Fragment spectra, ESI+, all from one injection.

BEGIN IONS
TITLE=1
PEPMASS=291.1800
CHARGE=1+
273.1840 100
255.1710 16
177.1472 20
176.1437 18
157.1004 21 C12H13+ (loss of C2H14O6)
151.1120 17 C10H15O+ (loss of C4H12O5)
145.1013 16 C11H13+ (loss of C3H14O6)
133.1012 33 C10H13+ (loss of C4H14O6)
131.0862 18 C10H11+ (loss of C4H16O6)
129.0700 19 C10H9+ (loss of C4H18O6)
123.0804 21 C8H11O+ (loss of C6H16O5)
121.1013 37 C9H13+ (loss of C5H14O6)
119.0856 64 C9H11+ (loss of C5H16O6)
117.0700 28 C9H9+ (loss of C5H18O6)
109.1013 16 C8H13+ (loss of C6H14O6)
107.0859 21 C8H11+ (loss of C6H16O6)
107.0494 28 C7H7O+ (loss of C7H20O5)
105.0701 66 C8H9+ (loss of C6H18O6)
99.0813 18 C6H11O+ (loss of C8H16O5)
95.0862 30 C7H11+ (loss of C7H16O6)
95.0495 25 C6H7O+ (loss of C8H20O5)
93.0703 82 C7H9+ (loss of C7H18O6)
91.0546 95 C7H7+
81.0704 80 C6H9+
79.0550 58 C6H7+
71.0862 33 C5H11+
67.0550 34 C5H7+
55.0550 29 C4H7+
END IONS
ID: Ion formula probably C14H27O6+. (p = 0.58). Eluted at 5.0 min.

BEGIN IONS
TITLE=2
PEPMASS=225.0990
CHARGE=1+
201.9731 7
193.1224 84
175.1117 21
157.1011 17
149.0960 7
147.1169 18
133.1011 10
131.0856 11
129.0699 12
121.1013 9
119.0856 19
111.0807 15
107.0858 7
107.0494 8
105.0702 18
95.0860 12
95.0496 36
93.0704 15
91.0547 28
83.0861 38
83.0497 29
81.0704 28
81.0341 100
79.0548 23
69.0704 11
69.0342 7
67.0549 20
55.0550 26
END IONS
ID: Low-mass fragments fit 131.0856 C10H11+, 121.1013 C9H13+, 119.0856 C9H11+, 107.0858 C8H11+, 105.0702 C8H9+, 95.0860 C7H11+, 93.0704 C7H9+, 91.0547 C7H7+, 83.0861 C6H11+, 81.0704 C6H9+, 79.0548 C6H7+, 69.0704 C5H9+, 67.0549 C5H7+, 55.0550 C4H7+. Possible markers: 91.0547 (benzyl or tropylium). Eluted at 5.0 min.

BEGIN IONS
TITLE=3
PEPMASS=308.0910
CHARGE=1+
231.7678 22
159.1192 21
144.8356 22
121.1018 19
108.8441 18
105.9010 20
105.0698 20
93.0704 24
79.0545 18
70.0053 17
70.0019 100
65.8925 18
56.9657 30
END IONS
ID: Low-mass fragments fit 121.1018 C9H13+, 93.0704 C7H9+, 79.0545 C6H7+. Eluted at 5.0 min.

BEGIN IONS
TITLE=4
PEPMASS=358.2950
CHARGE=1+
340.2116 100
294.2065 5
227.1279 18
191.1068 16 C12H15O2+ (loss of C8H25NO2)
173.0963 8 C12H13O+ (loss of C8H27NO3)
163.1117 29 C11H15O+ (loss of C9H25NO3)
145.1010 27 C11H13+
135.1168 19 C10H15+
121.1013 24 C9H13+
119.0860 16 C9H11+
118.0865 42 C5H12NO2+
117.0706 6 C9H9+
109.1017 5 C8H13+
107.0859 9 C8H11+
107.0495 20 C7H7O+
105.0702 5 C8H9+
97.0653 7 C6H9O+
95.0860 8 C7H11+
95.0493 5 C6H7O+
93.0703 26 C7H9+
91.0546 23 C7H7+
86.0968 17 C5H12N+
81.0705 20 C6H9+
79.0549 24 C6H7+
72.0814 66 C4H10N+
69.0705 6 C5H9+
67.0549 29 C5H7+
55.0550 8 C4H7+
END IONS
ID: Ion formula probably C20H40NO4+. This scan alone may not settle the call. (p = 0.86). Eluted at 5.0 min.

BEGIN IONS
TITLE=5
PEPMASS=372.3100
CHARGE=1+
355.2631 100
337.2521 6
319.2401 6
239.1789 10
227.1798 7
213.1637 9
199.1478 10 C15H19+ (loss of C6H23NO4)
185.1323 8 C14H17+ (loss of C7H25NO4)
171.1170 7 C13H15+
159.1169 14 C12H15+
157.1014 11 C12H13+
147.1170 6 C11H15+
145.1011 18 C11H13+
143.0857 6 C11H11+
133.1010 9 C10H13+
131.0858 10 C10H11+
121.1015 7 C9H13+
119.0857 16 C9H11+
109.1013 6 C8H13+
107.0858 12 C8H11+
105.0701 15 C8H9+
95.0860 12 C7H11+
93.0703 10 C7H9+
91.0546 6 C7H7+
81.0705 13 C6H9+
79.0548 8 C6H7+
67.0549 9 C5H7+
55.0550 9 C4H7+
END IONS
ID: Composition C21H42NO4+; not identified further. This scan alone may not settle the call. (p = 0.96). Eluted at 5.1 min.
Structure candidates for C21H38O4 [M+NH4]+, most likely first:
  Rioprostil, CCCCC(C)(O)CC=CC1C(O)CC(=O)C1CCCCCCCO: 0.11
  something else: 0.89

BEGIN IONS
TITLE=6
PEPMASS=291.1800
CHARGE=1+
273.1847 81
255.1747 15
241.1230 17
177.1289 16 C12H17O+ (loss of C2H10O5)
177.0911 16 C11H13O2+ (loss of C3H14O4)
175.1118 19 C12H15O+ (loss of C2H12O5)
157.1014 27 C12H13+ (loss of C2H14O6)
143.0852 23 C11H11+ (loss of C3H16O6)
131.0860 44 C10H11+ (loss of C4H16O6)
129.0701 58 C10H9+ (loss of C4H18O6)
119.0858 26 C9H11+ (loss of C5H16O6)
117.0702 25 C9H9+ (loss of C5H18O6)
109.0653 27 C7H9O+ (loss of C7H18O5)
107.0856 21 C8H11+ (loss of C6H16O6)
107.0497 22 C7H7O+ (loss of C7H20O5)
105.0703 60 C8H9+ (loss of C6H18O6)
99.0809 53 C6H11O+ (loss of C8H16O5)
95.0861 46 C7H11+ (loss of C7H16O6)
95.0495 18 C6H7O+ (loss of C8H20O5)
93.0704 49 C7H9+ (loss of C7H18O6)
91.0547 88 C7H7+
81.0705 100 C6H9+
79.0548 66 C6H7+
71.0862 47 C5H11+
69.0706 20 C5H9+
67.0550 74 C5H7+
55.0550 45 C4H7+
55.0188 16 C3H3O+
END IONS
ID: Ion formula probably C14H27O6+. (p = 0.58). Eluted at 5.1 min.

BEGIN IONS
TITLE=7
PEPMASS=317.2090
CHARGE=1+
317.2114 100 precursor
299.2007 31 C20H27O2+ (loss of H2O)
203.1069 28 C13H15O2+ (loss of C7H14O)
201.1276 15 C14H17O+ (loss of C6H12O2)
185.0958 17 C13H13O+ (loss of C7H16O2)
183.1172 10 C14H15+ (loss of C6H14O3)
159.0806 12 C11H11O+ (loss of C9H18O2)
157.1013 14 C12H13+ (loss of C8H16O3)
145.1008 10 C11H13+ (loss of C9H16O3)
145.0650 10 C10H9O+ (loss of C10H20O2)
143.0854 26 C11H11+ (loss of C9H18O3)
141.0700 12 C11H9+ (loss of C9H20O3)
137.0458 62
133.0647 10 C9H9O+ (loss of C11H20O2)
131.0856 18 C10H11+ (loss of C10H18O3)
129.0700 17 C10H9+ (loss of C10H20O3)
119.0855 10 C9H11+ (loss of C11H18O3)
117.0702 21 C9H9+
105.0703 16 C8H9+
99.0809 10 C6H11O+
93.0703 17 C7H9+
91.0548 27 C7H7+
81.0705 24 C6H9+
79.0549 16 C6H7+
71.0862 28 C5H11+
69.0705 11 C5H9+
67.0549 21 C5H7+
55.0551 11 C4H7+
END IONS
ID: Composition C20H29O3+; not identified further. (p = 1.00). Eluted at 5.1 min.

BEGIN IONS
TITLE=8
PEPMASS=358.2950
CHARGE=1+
340.2130 100
191.1092 8
173.0960 11 C12H13O+ (loss of C8H27NO3)
163.1119 17 C11H15O+ (loss of C9H25NO3)
149.0961 10 C10H13O+
148.1201 7
145.1018 10 C11H13+
135.1167 18 C10H15+
134.9290 8
131.0855 10 C10H11+
121.1014 15 C9H13+
118.0866 26
110.1037 9
109.1011 9 C8H13+
107.0857 13 C8H11+
107.0491 14 C7H7O+
105.0702 17 C8H9+
95.0858 44 C7H11+
93.0704 12 C7H9+
91.0546 11 C7H7+
85.0651 7 C5H9O+
81.0704 38 C6H9+
79.0549 15 C6H7+
72.0815 57
69.0705 12 C5H9+
67.0548 35 C5H7+
55.0550 15 C4H7+
53.0395 8 C4H5+
END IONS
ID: Ion formula probably C20H40NO4+. This scan alone may not settle the call. (p = 0.77). Eluted at 5.1 min.

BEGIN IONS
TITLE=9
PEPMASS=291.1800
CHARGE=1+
273.1856 76
265.1121 100
245.1893 22
241.1220 28
213.1277 21
199.1113 27
171.1170 25 C13H15+ (loss of CH12O6)
157.1010 36 C12H13+ (loss of C2H14O6)
149.0960 19 C10H13O+ (loss of C4H14O5)
147.1168 24 C11H15+ (loss of C3H12O6)
145.1008 20 C11H13+ (loss of C3H14O6)
135.0806 72 C9H11O+ (loss of C5H16O5)
131.0860 38 C10H11+ (loss of C4H16O6)
119.0853 28 C9H11+ (loss of C5H16O6)
117.0699 37 C9H9+ (loss of C5H18O6)
109.0651 58 C7H9O+ (loss of C7H18O5)
107.0860 35 C8H11+ (loss of C6H16O6)
107.0493 20 C7H7O+ (loss of C7H20O5)
105.0702 78 C8H9+ (loss of C6H18O6)
95.0860 62 C7H11+ (loss of C7H16O6)
93.0703 99 C7H9+ (loss of C7H18O6)
91.0545 72 C7H7+
81.0705 90 C6H9+
81.0338 22 C5H5O+
79.0548 78 C6H7+
67.0549 82 C5H7+
56.9656 77
55.0551 72 C4H7+
END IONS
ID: Ion formula probably C14H27O6+. (p = 0.58). Eluted at 5.1 min.

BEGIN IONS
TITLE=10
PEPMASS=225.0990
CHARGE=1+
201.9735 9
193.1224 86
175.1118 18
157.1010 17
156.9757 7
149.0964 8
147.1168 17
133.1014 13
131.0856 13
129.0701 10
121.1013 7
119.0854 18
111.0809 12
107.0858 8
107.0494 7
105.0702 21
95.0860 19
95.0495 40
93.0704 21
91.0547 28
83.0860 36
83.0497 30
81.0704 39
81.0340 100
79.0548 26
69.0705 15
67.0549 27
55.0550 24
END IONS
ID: Low-mass fragments fit 133.1014 C10H13+, 131.0856 C10H11+, 129.0701 C10H9+, 121.1013 C9H13+, 107.0858 C8H11+, 105.0702 C8H9+, 95.0860 C7H11+, 93.0704 C7H9+, 91.0547 C7H7+, 83.0860 C6H11+, 81.0704 C6H9+, 79.0548 C6H7+, 69.0705 C5H9+, 67.0549 C5H7+, 55.0550 C4H7+. Possible markers: 91.0547 (benzyl or tropylium). Eluted at 5.1 min.

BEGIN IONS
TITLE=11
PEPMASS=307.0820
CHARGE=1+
289.1796 41
289.0522 43
275.1646 30
271.1676 30
263.0712 86
261.0554 30
255.8804 28
213.0341 33
169.1011 26
158.9391 23
133.1011 27
123.0803 38 C8H11O+ (loss of C7H4O6)
119.0858 34 C9H11+ (loss of C6H4O7)
109.1011 72
107.0856 34 C8H11+ (loss of C7H4O7)
105.0698 35 C8H9+
95.0858 100 C7H11+
95.0494 25 C6H7O+
93.0704 46 C7H9+
91.0546 45 C7H7+
81.0703 89 C6H9+
79.0547 32 C6H7+
70.0493 50
70.0454 47
67.0548 100 C5H7+
57.9354 35
57.0709 31 C4H9+
55.9352 41
END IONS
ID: Ion formula probably C15H15O7+. This spectrum alone may not be enough to confirm it. (p = 0.64). Eluted at 5.1 min.

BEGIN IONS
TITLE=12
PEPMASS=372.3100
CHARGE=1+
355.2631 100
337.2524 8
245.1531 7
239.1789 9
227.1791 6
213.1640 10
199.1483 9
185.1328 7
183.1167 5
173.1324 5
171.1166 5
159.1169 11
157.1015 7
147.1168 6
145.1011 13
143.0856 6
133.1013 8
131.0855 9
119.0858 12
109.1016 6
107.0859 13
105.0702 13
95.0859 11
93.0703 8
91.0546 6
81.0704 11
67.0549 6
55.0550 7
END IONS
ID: Composition C21H42NO4+; not identified further. This scan alone may not settle the call. Much of the strong signal is not assigned to this ion. Eluted at 5.1 min.

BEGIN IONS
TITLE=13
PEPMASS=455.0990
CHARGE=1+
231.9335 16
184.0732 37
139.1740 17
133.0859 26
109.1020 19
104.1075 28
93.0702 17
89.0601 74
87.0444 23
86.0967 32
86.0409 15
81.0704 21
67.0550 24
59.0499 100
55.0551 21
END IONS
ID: Low-mass fragments fit 109.1020 C8H13+, 104.1075 C5H14NO+, 93.0702 C7H9+, 89.0601 C4H9O2+, 87.0444 C4H7O2+, 86.0967 C5H12N+, 81.0704 C6H9+, 67.0550 C5H7+, 59.0499 C3H7O+, 55.0551 C4H7+. Possible markers: 104.1075 (choline), 89.0601 (polyethylene glycol unit). Eluted at 5.1 min.

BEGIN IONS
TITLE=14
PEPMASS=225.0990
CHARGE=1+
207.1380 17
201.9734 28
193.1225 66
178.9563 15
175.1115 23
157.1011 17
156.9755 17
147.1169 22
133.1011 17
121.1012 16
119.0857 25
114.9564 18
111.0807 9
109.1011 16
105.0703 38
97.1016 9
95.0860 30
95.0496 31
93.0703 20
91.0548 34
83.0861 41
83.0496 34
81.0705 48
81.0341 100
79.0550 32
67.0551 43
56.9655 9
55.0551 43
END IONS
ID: Low-mass fragments fit 119.0857 C9H11+, 105.0703 C8H9+, 95.0860 C7H11+, 93.0703 C7H9+, 91.0548 C7H7+, 83.0861 C6H11+, 81.0705 C6H9+, 79.0550 C6H7+, 67.0551 C5H7+, 55.0551 C4H7+. Possible markers: 91.0548 (benzyl or tropylium). Eluted at 5.1 min.

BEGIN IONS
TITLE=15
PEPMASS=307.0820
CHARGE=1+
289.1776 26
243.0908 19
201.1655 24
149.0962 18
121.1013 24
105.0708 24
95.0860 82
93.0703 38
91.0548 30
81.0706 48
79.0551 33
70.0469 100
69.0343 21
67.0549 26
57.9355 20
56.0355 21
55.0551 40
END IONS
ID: Ion formula probably C16H11N4O3+. This spectrum alone may not be enough to confirm it. Eluted at 5.1 min.

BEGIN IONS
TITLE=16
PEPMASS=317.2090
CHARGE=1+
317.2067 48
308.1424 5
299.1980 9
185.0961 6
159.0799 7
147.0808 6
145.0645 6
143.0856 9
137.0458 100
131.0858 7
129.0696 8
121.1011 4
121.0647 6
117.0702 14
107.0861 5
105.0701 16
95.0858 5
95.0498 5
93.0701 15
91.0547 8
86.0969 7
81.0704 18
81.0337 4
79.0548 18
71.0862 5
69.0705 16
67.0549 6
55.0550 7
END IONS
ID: Composition C20H29O3+; not identified further. This scan alone may not settle the call. Eluted at 5.1 min.

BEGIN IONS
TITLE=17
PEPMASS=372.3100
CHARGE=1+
355.2628 100
245.1540 3
239.1799 8
227.1788 4
213.1641 8
199.1488 10 C15H19+ (loss of C6H23NO4)
185.1320 7 C14H17+ (loss of C7H25NO4)
161.1324 3
159.1169 10 C12H15+
157.1009 7 C12H13+
147.1169 4
145.1011 15 C11H13+
137.0459 8
133.1014 8 C10H13+
131.0858 8 C10H11+
121.1015 7 C9H13+
119.0857 11 C9H11+
109.1019 4
107.0860 11 C8H11+
105.0701 12 C8H9+
95.0860 13 C7H11+
93.0703 12 C7H9+
91.0545 8 C7H7+
81.0704 17 C6H9+
79.0549 7 C6H7+
69.0705 3
67.0550 9 C5H7+
55.0550 8 C4H7+
END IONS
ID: Composition C21H42NO4+; not identified further. This scan alone may not settle the call. (p = 0.98). Eluted at 5.1 min.
Structure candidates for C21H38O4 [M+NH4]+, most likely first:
  Rioprostil, CCCCC(C)(O)CC=CC1C(O)CC(=O)C1CCCCCCCO: 0.11
  something else: 0.89

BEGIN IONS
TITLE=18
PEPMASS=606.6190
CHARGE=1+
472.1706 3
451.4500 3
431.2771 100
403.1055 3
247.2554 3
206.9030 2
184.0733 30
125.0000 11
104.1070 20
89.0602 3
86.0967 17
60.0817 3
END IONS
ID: Low-mass fragments fit 104.1070 C5H14NO+, 86.0967 C5H12N+. Possible markers: 104.1070 (choline). Eluted at 5.1 min.

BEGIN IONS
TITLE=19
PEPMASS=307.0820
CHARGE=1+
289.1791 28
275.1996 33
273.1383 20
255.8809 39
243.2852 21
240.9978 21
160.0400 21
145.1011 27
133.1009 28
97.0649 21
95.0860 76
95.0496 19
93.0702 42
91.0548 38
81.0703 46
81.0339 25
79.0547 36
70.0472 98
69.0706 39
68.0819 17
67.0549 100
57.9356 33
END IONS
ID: Ion formula probably C16H11N4O3+. This spectrum alone may not be enough to confirm it. Eluted at 5.1 min.

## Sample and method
Organism: Papio
MS platform: Q Exactive
Preparation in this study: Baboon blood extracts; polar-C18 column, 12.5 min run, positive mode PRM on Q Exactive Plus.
Material: blood
Method: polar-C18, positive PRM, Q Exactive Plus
Study: Massive UTEP BB Pos PRM 04192019
Accession: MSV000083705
